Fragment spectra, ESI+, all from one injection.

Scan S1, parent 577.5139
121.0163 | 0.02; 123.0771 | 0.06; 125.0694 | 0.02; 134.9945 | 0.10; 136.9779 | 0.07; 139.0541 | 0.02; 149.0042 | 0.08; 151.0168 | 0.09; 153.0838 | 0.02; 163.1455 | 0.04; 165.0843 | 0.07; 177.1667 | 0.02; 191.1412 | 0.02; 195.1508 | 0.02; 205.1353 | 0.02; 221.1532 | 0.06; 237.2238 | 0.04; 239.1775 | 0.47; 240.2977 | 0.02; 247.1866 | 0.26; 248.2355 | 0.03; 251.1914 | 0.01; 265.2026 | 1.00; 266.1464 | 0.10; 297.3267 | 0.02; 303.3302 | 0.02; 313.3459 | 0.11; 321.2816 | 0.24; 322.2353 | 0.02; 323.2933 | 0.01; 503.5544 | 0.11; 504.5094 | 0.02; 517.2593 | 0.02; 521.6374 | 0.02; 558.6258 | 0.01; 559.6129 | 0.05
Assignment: Ion formula C37H69O4+; adduct and structure open. A better scan would help confirm this. Observed at 4349 s.

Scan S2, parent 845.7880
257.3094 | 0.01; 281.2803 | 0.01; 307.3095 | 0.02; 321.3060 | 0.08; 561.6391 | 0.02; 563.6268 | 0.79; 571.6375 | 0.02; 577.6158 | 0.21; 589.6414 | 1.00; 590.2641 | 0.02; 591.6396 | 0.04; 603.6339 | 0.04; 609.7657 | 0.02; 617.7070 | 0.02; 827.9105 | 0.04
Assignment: Ion formula probably C55H105O5+. A better scan would help confirm this. Some main peaks are unassigned, so the spectrum may be mixed. Observed at 4351 s.

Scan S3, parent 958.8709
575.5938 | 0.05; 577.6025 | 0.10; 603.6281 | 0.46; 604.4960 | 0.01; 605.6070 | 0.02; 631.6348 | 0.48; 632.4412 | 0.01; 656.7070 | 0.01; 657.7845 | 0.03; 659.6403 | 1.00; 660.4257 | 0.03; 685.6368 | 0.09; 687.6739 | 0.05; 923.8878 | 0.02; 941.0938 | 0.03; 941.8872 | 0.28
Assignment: Ion formula probably C61H116NO6+. Observed at 4353 s.

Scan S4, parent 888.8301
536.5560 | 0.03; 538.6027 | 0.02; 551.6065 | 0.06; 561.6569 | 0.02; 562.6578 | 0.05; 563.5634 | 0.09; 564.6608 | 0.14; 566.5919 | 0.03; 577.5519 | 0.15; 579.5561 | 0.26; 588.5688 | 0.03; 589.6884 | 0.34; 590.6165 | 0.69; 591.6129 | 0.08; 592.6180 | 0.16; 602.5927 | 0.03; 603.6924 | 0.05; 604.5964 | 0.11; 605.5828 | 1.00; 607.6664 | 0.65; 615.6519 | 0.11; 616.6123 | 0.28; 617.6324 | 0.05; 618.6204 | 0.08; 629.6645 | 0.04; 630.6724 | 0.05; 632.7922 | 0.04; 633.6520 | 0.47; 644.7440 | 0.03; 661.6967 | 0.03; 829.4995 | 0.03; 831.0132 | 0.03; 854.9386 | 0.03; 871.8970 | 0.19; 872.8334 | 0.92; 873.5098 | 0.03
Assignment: Ion formula probably C57H110NO5+. Observed at 4355 s.

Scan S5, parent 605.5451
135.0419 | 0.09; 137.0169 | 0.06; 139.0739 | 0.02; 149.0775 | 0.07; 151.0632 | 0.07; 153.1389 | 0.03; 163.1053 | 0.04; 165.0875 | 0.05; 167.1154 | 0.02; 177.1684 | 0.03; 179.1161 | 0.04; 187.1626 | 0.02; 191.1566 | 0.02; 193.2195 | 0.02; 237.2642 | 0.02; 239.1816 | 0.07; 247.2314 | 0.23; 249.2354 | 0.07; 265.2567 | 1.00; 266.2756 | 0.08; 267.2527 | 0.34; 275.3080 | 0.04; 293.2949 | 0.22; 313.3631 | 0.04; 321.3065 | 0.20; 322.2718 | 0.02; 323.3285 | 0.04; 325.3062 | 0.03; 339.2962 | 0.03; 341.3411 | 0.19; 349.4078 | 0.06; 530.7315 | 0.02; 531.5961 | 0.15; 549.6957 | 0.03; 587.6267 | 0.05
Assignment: Ion formula C39H73O4+; adduct and structure open. A better scan would help confirm this. Observed at 4357 s.

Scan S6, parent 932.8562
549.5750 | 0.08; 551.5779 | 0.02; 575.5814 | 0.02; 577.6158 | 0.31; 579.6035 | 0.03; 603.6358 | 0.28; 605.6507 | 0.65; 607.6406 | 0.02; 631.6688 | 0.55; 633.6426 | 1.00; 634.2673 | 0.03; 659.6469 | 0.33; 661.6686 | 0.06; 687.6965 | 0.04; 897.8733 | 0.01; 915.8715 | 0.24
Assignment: Ion formula probably C59H114NO6+. Observed at 4361 s.

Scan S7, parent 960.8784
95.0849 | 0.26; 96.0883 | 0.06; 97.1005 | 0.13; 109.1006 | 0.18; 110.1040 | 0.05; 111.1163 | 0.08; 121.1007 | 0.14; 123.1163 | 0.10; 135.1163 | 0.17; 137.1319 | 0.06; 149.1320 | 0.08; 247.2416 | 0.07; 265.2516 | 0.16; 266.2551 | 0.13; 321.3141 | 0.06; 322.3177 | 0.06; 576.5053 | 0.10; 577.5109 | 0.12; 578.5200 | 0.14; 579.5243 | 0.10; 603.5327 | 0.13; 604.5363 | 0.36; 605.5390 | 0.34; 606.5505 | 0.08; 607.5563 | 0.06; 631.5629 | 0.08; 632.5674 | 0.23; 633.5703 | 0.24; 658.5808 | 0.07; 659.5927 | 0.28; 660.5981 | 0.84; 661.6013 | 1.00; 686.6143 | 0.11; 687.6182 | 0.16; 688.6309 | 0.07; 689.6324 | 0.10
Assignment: Ion formula probably C61H116NO6+. The selected precursor is its M+2 isotope peak. Observed at 4361 s.

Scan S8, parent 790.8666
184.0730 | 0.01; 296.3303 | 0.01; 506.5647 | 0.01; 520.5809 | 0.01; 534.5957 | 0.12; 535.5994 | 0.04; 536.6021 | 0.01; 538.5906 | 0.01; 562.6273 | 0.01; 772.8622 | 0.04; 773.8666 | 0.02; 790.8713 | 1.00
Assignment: Tentatively N,N-dioctadecyloctadecan-1-amine oxide, CCCCCCCCCCCCCCCCCC[N+]([O-])(CCCCCCCCCCCCCCCCCC)CCCCCCCCCCCCCCCCCC or a related isomer (C54H111NO, [M+H]+). Confidence 0.60. Observed at 4361 s.
Peak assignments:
- 296.3303 C20H42N+
- 506.5647 C35H72N+
- 520.5809 C36H74N+
- 534.5957 C37H76N+
- 538.5906 C36H76NO+
- 562.6273 C39H80N+
- 772.8622 C54H110N+
- 790.8713 C54H112NO+ precursor
Possible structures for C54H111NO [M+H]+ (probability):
- N,N-dioctadecyloctadecan-1-amine oxide, CCCCCCCCCCCCCCCCCC[N+]([O-])(CCCCCCCCCCCCCCCCCC)CCCCCCCCCCCCCCCCCC: 0.60
- not listed: 0.40

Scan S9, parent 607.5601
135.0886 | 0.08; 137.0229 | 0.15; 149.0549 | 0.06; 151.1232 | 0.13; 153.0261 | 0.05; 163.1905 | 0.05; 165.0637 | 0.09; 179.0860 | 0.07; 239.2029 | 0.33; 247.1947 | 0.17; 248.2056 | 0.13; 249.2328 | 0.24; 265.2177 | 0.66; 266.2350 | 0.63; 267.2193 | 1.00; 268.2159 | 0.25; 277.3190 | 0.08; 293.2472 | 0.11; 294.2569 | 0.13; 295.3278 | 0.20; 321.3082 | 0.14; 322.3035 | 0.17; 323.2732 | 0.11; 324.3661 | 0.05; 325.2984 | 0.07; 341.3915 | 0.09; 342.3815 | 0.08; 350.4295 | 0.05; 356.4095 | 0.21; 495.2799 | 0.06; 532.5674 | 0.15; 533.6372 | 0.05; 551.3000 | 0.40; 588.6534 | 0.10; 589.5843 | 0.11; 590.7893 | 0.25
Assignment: Ion formula probably C39H75O4+. A better scan would help confirm this. Observed at 4363 s.

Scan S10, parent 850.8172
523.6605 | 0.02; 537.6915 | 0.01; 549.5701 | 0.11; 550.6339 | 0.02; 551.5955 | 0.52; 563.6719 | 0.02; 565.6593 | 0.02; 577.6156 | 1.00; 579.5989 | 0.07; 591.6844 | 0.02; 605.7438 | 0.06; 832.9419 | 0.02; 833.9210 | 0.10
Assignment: Ion formula probably C54H108NO5+. A better scan would help confirm this. Confidence 0.82. Observed at 4365 s.

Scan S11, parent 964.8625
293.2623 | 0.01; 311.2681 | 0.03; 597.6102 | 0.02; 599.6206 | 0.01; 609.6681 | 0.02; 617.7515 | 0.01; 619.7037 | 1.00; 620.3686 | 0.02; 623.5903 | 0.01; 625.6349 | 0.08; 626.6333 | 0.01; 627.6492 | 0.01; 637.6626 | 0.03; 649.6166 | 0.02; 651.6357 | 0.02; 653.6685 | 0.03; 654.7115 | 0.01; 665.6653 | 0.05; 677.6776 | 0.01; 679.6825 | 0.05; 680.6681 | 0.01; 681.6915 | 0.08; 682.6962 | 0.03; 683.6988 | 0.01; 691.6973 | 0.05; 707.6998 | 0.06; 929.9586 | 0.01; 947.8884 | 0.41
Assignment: Ion formula probably C63H114NO5+. A better scan would help confirm this. Observed at 4366 s.

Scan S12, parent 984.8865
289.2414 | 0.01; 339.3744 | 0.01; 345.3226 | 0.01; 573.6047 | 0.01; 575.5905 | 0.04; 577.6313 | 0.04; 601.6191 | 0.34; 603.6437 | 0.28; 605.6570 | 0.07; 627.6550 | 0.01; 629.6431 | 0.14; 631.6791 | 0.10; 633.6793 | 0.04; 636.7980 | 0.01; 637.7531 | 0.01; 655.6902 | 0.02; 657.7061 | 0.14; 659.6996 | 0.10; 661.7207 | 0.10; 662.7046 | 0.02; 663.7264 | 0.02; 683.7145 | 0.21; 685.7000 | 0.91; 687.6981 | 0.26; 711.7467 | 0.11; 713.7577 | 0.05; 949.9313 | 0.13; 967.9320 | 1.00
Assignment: Ion formula probably C63H118NO6+. A better scan would help confirm this. Observed at 4367 s.

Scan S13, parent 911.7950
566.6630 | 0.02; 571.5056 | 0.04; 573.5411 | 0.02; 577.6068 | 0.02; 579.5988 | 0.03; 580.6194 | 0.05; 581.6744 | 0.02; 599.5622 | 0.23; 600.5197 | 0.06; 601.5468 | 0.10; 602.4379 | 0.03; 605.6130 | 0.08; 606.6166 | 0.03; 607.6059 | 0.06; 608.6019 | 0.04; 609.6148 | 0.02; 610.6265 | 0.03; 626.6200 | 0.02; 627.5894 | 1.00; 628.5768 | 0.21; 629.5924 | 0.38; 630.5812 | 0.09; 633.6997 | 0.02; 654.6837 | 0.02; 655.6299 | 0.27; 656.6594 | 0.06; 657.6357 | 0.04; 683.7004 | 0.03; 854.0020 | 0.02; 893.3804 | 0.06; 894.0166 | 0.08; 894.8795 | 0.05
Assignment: Ion formula probably C54H107N2O8+. Confidence 0.53. Observed at 4369 s.
Peak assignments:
- 600.5197 C35H70NO6+
- 601.5468 C35H73N2O5+
- 627.5894 C39H79O5+
- 655.6299 C40H83N2O4+

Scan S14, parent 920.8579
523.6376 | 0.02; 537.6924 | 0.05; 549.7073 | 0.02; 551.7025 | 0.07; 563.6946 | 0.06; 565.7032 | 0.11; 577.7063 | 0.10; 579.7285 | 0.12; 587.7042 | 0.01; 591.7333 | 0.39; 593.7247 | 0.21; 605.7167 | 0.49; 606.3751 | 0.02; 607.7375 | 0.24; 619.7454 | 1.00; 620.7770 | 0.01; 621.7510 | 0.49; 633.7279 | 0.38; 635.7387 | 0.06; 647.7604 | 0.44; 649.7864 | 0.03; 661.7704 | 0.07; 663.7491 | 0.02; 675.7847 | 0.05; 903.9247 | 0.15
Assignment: Ion formula probably C58H114NO6+. Observed at 4373 s.

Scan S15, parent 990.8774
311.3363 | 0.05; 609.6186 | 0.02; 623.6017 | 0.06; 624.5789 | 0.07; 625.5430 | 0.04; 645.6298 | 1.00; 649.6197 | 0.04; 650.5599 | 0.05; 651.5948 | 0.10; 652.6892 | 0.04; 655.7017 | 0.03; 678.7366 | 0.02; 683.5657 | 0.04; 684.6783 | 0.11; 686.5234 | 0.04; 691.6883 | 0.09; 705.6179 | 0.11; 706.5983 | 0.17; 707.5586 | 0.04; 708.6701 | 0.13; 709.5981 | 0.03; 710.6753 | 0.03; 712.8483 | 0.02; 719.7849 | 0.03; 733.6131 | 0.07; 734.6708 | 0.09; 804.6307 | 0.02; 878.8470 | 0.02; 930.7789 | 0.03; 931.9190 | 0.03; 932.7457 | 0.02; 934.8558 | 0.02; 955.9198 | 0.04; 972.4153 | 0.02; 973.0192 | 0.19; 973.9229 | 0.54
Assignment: Ion formula probably C65H116NO5+. Confidence 0.53. Observed at 4374 s.
Peak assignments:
- 645.6298 C47H81+
- 684.6783 C47H88O2+•
- 705.6179 C48H81O3+
- 707.5586 C46H75O5+
- 733.6131 C49H81O4+

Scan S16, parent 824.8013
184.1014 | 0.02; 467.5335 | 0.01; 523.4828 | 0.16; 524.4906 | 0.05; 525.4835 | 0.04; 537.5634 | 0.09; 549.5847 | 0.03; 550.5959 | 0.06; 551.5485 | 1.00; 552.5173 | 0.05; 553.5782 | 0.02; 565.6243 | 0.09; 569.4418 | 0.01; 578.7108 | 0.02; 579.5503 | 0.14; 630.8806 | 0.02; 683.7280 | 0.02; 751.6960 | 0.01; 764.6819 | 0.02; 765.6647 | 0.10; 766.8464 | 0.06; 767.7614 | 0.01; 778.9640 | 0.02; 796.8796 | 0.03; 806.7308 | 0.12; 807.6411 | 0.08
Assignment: Ion formula probably C52H106NO5+. Observed at 4375 s.

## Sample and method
Sample origin: Homo sapiens
MS platform: LTQ Orbitrap Velos
Preparation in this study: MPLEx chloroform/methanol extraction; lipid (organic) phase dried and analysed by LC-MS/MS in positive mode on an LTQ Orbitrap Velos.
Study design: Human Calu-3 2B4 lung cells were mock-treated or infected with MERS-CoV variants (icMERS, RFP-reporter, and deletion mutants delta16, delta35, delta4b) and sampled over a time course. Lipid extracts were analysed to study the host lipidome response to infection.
Treatment: mock infection
Material: Calu-3 2B4 cells
Method: lipidomics, positive mode
Time: 7 hours
Study: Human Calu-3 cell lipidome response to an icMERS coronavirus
